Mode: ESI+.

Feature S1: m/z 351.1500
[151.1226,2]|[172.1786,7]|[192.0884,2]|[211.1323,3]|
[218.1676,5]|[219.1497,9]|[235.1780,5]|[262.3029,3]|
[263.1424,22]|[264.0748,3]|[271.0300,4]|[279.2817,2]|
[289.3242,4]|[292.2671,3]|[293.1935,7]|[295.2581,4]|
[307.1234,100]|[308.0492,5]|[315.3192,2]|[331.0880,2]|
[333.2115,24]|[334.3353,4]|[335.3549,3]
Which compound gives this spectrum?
Ion formula probably C21H20FN2O2+. It comes off at 2.2 min.
Annotated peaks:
m/z 307.1234 C19H16FN2O+ (loss of C2H4O)
m/z 263.1424 C19H19O+ (loss of C2HFN2O)

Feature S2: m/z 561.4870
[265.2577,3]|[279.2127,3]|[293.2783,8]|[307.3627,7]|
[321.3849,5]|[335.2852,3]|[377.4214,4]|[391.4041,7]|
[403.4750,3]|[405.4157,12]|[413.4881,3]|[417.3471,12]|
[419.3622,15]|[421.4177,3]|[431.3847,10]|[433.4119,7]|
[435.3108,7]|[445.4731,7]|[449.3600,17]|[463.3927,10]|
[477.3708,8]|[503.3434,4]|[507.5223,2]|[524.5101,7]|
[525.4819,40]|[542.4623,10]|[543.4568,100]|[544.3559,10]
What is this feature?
Composition C36H65O4+; not identified further. This scan alone may not settle the call. Some main peaks are unassigned, so the spectrum may be mixed. It comes off at 9.6 min.

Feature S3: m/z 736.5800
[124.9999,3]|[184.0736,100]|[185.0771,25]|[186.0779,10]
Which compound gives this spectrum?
A weak lead: PC O-32:0;O, C40H82NO8P, [M+H]+. It comes off at 20.3 min.
Annotated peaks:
m/z 184.0736 C5H15NO4P+

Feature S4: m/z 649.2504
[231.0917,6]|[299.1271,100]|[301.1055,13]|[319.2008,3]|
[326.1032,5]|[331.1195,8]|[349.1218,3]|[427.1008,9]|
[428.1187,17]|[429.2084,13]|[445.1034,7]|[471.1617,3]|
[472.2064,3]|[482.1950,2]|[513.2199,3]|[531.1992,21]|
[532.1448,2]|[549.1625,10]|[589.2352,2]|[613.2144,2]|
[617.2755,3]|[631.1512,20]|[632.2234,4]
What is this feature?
Formula candidates: C33H37N4O10+, score 0.10. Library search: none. It comes off at 2.3 min.

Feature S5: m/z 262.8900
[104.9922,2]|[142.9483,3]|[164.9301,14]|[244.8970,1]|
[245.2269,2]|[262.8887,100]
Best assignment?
Likely inorganic or metal-containing ion. It comes off at 4.7 min.

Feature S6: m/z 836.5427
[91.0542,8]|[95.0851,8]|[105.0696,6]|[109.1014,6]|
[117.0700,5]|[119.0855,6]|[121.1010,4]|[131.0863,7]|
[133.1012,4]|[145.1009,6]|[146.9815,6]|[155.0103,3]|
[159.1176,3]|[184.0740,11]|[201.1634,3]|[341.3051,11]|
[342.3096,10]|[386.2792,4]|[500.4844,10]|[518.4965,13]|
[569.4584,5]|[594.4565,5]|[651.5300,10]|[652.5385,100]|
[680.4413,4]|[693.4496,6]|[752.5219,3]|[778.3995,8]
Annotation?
Composition C46H79NO10P+; not identified further. It comes off at 16.7 min.

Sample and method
Source: Homo sapiens
Mass spectrometer: LTQ Velos ETD
Study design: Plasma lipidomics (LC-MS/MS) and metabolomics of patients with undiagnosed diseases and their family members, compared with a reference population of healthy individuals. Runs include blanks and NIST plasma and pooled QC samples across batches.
Method: LC-MS/MS lipidomics, positive mode
Clinical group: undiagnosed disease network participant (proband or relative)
Material: blood plasma
Title: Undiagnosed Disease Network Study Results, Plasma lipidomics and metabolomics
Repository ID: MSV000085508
